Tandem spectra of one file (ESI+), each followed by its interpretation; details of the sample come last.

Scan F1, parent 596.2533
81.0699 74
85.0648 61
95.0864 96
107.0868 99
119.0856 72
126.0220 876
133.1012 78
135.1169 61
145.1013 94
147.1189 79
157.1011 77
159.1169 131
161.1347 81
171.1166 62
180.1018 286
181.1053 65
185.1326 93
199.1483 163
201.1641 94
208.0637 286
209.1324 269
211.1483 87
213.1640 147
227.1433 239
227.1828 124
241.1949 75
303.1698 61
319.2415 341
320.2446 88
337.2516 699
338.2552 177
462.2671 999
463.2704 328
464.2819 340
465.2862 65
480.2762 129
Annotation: Tentatively 3-Sulfocholyltaurine, CC(CCC(=O)NCCS(=O)(=O)O)C1CCC2C3C(O)CC4CC(OS(=O)(=O)O)CCC4(C)C3CC(O)C12C or a related isomer (C26H45NO10S2, [M+H]+). Likely class: Steroids and steroid derivatives. Elutes at 4.8 min.
Ranked candidates for C26H45NO10S2 [M+H]+: 3-Sulfocholyltaurine, CC(CCC(=O)NCCS(=O)(=O)O)C1CCC2C3C(O)CC4CC(OS(=O)(=O)O)CCC4(C)C3CC(O)C12C: 0.40; CC(CCC(=O)NCCS(=O)(=O)O)C1CCC2C3C(OS(=O)(=O)O)CC4CC(O)CCC4(C)C3CC(O)C12C: 0.13; CC(CCC(=O)NCCS(=O)(=O)O)C1CCC2C3C(OS(=O)(=O)O)C(O)C4CC(O)CCC4(C)C3CCC12C: 0.06; other: 0.41
Peak formulas, by exact mass: 464.2819 C22H42NO9+ loss of C4H4OS2; 337.2516 C24H33O+; 319.2415 C24H31+; 241.1949 C18H25+; 227.1828 C14H27S+; 227.1433 C16H19O+; 213.1640 C16H21+; 211.1483 C16H19+; 209.1324 C16H17+; 208.0637 C7H14NO4S+; 201.1641 C15H21+; 199.1483 C15H19+; 185.1326 C14H17+; 180.1018 C10H14NO2+; 171.1166 C13H15+; 161.1347 C9H21S+; 159.1169 C12H15+; 157.1011 C12H13+; 145.1013 C11H13+; 135.1169 C10H15+; 133.1012 C10H13+; 126.0220 C2H8NO3S+; 119.0856 C9H11+; 107.0868 C8H11+; 95.0864 C7H11+; 85.0648 C5H9O+; 81.0699 C6H9+

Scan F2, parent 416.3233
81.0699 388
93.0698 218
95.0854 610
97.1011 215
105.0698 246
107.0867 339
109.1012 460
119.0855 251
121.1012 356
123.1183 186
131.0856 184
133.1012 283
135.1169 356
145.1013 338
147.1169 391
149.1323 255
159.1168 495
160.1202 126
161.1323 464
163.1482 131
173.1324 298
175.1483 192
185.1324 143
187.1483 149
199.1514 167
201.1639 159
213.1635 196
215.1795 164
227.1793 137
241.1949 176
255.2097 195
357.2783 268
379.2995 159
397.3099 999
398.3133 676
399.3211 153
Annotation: Ion formula C27H43O3+; adduct and structure open. What was isolated is the M+1 isotope of that ion. Elutes at 4.8 min.

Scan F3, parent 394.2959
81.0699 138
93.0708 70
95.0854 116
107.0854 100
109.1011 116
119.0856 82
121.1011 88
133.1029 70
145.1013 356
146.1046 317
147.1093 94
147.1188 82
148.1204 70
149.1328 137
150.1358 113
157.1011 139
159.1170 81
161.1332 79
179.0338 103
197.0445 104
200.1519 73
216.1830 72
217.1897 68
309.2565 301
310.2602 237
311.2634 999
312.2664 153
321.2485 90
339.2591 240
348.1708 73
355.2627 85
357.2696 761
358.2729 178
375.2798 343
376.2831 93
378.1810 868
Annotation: Ion formula C23H40NO4+; adduct and structure open. This scan alone may not settle the call. Elutes at 4.8 min.

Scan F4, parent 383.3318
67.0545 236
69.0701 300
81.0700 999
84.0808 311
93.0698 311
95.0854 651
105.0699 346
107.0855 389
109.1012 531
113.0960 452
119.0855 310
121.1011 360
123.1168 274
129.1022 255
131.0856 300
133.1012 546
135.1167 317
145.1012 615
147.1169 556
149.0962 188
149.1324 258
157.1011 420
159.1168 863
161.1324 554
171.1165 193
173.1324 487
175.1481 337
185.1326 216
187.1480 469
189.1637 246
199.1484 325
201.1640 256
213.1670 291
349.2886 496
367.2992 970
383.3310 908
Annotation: Small ions: 173.1324 C13H17+, 171.1165 C13H15+, 161.1324 C12H17+, 159.1168 C12H15+, 157.1011 C12H13+, 149.1324 C11H17+, 147.1169 C11H15+, 145.1012 C11H13+, 135.1167 C10H15+, 133.1012 C10H13+, 131.0856 C10H11+, 123.1168 C9H15+, 121.1011 C9H13+, 119.0855 C9H11+, 109.1012 C8H13+, 107.0855 C8H11+, 105.0699 C8H9+, 95.0854 C7H11+, 93.0698 C7H9+, 84.0808 C5H10N+, 81.0700 C6H9+, 69.0701 C5H9+, 67.0545 C5H7+. Elutes at 4.8 min.

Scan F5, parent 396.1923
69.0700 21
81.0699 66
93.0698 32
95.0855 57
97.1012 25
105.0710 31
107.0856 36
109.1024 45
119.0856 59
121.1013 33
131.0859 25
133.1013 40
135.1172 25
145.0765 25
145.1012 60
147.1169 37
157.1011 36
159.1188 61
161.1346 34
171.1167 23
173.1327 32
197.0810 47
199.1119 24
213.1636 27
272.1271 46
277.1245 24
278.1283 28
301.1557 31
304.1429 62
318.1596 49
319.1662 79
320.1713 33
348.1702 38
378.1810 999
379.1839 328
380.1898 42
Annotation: Tentative composition C22H26N3O4+. Elutes at 4.9 min.
Peak formulas, by exact mass: 378.1810 C22H24N3O3+ loss of H2O; 319.1662 C17H23N2O4+ loss of C5H3N; 318.1596 C20H20N3O+ loss of C2H6O3; 304.1429 C19H18N3O+ loss of C3H8O3; 272.1271 C16H18NO3+ loss of C6H8N2O; 197.0810 C10H13O4+ loss of C12H13N3; 145.1012 C11H13+; 119.0856 C9H11+; 109.1024 C8H13+; 95.0855 C7H11+; 81.0699 C6H9+

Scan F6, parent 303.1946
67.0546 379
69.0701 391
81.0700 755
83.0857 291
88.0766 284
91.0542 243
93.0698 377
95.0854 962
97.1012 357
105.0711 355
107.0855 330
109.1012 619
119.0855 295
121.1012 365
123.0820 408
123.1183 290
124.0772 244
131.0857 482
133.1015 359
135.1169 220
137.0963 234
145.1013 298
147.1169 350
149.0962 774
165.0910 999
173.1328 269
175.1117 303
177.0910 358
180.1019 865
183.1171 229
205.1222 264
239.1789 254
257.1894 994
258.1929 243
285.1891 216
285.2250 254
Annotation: C19H27O3+; most likely C19H26O3 as [M+H]+. No structure assigned. Elutes at 4.9 min.
Peak formulas, by exact mass: 257.1894 C18H25O+ loss of CH2O2; 239.1789 C18H23+ loss of CH2O2 + H2O; 205.1222 C13H17O2+ loss of C6H10O; 183.1171 C14H15+ loss of C5H12O3; 177.0910 C11H13O2+ loss of C8H14O; 175.1117 C12H15O+ loss of C7H12O2; 173.1328 C13H17+ loss of C6H10O3; 165.0910 C10H13O2+ loss of C9H14O; 149.0962 C10H13O+ loss of C9H14O2; 147.1169 C11H15+ loss of C8H12O3; 145.1013 C11H13+ loss of C8H14O3; 137.0963 C9H13O+ loss of C10H14O2; 135.1169 C10H15+ loss of C9H12O3; 133.1015 C10H13+ loss of C9H14O3; 131.0857 C10H11+ loss of C9H16O3; 121.1012 C9H13+ loss of C10H14O3; 119.0855 C9H11+ loss of C10H16O3; 109.1012 C8H13+ loss of C11H14O3; 107.0855 C8H11+ loss of C11H16O3; 105.0711 C8H9+ loss of C11H18O3; 97.1012 C7H13+; 95.0854 C7H11+; 93.0698 C7H9+; 91.0542 C7H7+; 83.0857 C6H11+; 81.0700 C6H9+; 69.0701 C5H9+; 67.0546 C5H7+

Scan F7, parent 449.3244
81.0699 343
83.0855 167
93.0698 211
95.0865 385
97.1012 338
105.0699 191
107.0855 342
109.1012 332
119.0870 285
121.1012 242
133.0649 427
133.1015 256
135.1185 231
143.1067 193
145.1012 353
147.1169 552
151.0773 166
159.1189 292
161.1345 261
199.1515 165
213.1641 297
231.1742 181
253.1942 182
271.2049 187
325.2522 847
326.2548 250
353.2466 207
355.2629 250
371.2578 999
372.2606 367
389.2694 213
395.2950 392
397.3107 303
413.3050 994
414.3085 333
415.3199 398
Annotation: C27H45O5+; most likely C27H44O5 as [M+H]+. No structure assigned. Elutes at 4.9 min.
Peak formulas, by exact mass: 413.3050 C27H41O3+ loss of 2 H2O; 395.2950 C27H39O2+ loss of 3 H2O; 389.2694 C24H37O4+ loss of C3H8O; 371.2578 C24H35O3+ loss of C3H10O2; 355.2629 C24H35O2+ loss of C3H10O3; 353.2466 C24H33O2+ loss of C3H12O3; 271.2049 C19H27O+ loss of C8H18O4; 231.1742 C16H23O+; 213.1641 C16H21+; 147.1169 C11H15+; 145.1012 C11H13+; 143.1067 C8H15O2+; 133.1015 C10H13+; 133.0649 C9H9O+; 121.1012 C9H13+; 109.1012 C8H13+; 107.0855 C8H11+; 105.0699 C8H9+; 97.1012 C7H13+; 95.0865 C7H11+; 93.0698 C7H9+; 83.0855 C6H11+; 81.0699 C6H9+

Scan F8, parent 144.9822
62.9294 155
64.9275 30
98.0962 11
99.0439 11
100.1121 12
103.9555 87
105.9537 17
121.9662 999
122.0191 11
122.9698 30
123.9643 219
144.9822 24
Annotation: Likely inorganic or metal-containing ion. Elutes at 4.9 min.

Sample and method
Species: Mus musculus
MS platform: Q-Exactive
Preparation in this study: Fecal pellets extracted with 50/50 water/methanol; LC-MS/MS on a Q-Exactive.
Cage: 3
Setting: On counter
Material: feces
Time: collection 5
Extract: 50/50 water/methanol
Latitude and longitude as deposited: 32.84 N, 117.26 W
Treatment: room air control
Medium: high-fat diet
Dose: 8 weeks
Genotype: LDLR knockout
Dataset: Mouse Fecal Metabolites
